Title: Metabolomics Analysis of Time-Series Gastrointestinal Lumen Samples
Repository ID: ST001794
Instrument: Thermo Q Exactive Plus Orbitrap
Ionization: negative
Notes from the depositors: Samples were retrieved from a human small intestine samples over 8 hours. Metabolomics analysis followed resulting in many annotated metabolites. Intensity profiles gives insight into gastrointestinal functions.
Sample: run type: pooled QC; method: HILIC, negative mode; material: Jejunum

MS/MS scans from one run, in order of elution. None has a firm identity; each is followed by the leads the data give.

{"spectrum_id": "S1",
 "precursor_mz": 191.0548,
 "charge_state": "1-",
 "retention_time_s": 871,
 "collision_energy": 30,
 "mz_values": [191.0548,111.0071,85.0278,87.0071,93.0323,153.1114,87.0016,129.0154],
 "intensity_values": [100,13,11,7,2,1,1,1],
 "label": ["C7H11O6- (precursor)","C5H3O3- (C2H8O3 lost)","C4H5O2-","C3H3O3-","","","",""]}
ID: Likely Quinic acid, O=C(O)C1(O)CC(O)C(O)C(O)C1 or a close isomer (C7H12O6, [M-H]-). Class: Organooxygen compounds.
Candidates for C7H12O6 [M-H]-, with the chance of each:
- Quinic acid, O=C(O)C1(O)CC(O)C(O)C(O)C1 0.39
- none of these 0.61

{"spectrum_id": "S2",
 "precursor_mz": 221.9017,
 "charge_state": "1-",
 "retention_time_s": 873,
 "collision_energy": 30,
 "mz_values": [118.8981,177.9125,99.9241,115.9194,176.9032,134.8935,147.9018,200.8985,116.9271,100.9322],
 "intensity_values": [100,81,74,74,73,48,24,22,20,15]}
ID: Reads as inorganic or metal-containing ion.

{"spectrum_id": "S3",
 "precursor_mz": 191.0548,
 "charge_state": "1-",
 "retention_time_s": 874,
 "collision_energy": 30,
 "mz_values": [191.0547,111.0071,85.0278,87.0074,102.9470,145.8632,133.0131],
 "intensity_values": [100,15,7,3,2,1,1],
 "label": ["C7H11O6- (precursor)","C5H3O3- (C2H8O3 lost)","C4H5O2-","C3H3O3-","","","C4H5O5- (C3H6O lost)"]}
ID: Tentatively Quinic acid, O=C(O)C1(O)CC(O)C(O)C(O)C1 (C7H12O6, [M-H]-). Class: Organooxygen compounds.
Candidates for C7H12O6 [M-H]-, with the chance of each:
- Quinic acid, O=C(O)C1(O)CC(O)C(O)C(O)C1 0.53
- 2,4,5-trihydroxy-6-methyloxane-2-carboxylic acid, CC1OC(O)(C(=O)O)CC(O)C1O 0.05
- none of these 0.42

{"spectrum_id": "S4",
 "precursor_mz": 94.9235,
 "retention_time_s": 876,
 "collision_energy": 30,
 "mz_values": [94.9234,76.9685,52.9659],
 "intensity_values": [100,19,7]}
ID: Reads as inorganic or metal-containing ion. This scan alone may not settle the call.

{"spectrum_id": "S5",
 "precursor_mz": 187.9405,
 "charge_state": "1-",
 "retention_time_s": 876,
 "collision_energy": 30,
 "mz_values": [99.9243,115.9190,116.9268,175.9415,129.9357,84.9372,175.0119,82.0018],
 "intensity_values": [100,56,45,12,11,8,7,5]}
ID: Reads as inorganic or metal-containing ion.

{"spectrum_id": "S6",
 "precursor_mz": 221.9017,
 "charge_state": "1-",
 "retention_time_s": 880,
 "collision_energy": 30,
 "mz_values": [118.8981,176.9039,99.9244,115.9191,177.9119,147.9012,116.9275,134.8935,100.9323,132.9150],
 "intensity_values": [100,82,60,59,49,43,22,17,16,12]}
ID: Reads as inorganic or metal-containing ion.

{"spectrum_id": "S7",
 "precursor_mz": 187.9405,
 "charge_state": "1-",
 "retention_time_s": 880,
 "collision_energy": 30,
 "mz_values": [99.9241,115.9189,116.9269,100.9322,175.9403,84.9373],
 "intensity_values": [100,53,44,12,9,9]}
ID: Reads as inorganic or metal-containing ion.

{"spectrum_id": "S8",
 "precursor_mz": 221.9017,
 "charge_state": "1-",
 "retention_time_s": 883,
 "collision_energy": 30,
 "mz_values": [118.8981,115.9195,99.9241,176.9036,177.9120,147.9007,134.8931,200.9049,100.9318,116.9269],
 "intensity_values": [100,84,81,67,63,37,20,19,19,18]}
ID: Reads as inorganic or metal-containing ion.

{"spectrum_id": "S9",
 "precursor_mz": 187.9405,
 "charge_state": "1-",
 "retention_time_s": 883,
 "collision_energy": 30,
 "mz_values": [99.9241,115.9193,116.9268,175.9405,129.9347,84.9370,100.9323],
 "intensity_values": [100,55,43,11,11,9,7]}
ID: Reads as inorganic or metal-containing ion.

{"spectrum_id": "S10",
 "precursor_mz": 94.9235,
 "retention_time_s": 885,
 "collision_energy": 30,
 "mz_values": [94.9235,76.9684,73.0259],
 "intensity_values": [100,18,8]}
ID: Reads as inorganic or metal-containing ion. This scan alone may not settle the call.

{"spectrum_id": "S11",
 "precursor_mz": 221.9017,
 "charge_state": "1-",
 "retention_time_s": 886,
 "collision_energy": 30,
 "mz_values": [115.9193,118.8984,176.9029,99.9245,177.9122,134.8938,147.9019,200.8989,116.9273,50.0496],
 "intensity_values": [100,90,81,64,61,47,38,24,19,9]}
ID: Reads as inorganic or metal-containing ion.

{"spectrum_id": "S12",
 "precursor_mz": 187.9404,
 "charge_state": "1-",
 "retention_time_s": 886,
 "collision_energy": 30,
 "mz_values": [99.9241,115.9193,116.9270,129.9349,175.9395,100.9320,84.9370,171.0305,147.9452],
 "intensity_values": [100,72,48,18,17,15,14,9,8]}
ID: Reads as inorganic or metal-containing ion.

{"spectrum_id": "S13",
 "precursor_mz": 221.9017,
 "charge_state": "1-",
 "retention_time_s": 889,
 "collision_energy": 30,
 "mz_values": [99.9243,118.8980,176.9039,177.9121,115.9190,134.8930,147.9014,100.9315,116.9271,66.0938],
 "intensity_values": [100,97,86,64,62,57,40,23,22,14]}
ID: Reads as inorganic or metal-containing ion.

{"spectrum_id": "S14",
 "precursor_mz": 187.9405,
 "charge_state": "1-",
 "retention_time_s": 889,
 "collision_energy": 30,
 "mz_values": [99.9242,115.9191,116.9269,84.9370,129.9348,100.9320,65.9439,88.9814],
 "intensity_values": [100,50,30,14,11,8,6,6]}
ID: Reads as inorganic or metal-containing ion.

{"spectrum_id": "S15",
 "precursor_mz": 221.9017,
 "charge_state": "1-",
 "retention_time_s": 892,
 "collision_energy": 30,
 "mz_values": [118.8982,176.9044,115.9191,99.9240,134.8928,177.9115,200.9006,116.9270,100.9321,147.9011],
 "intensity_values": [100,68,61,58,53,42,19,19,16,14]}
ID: Reads as inorganic or metal-containing ion.
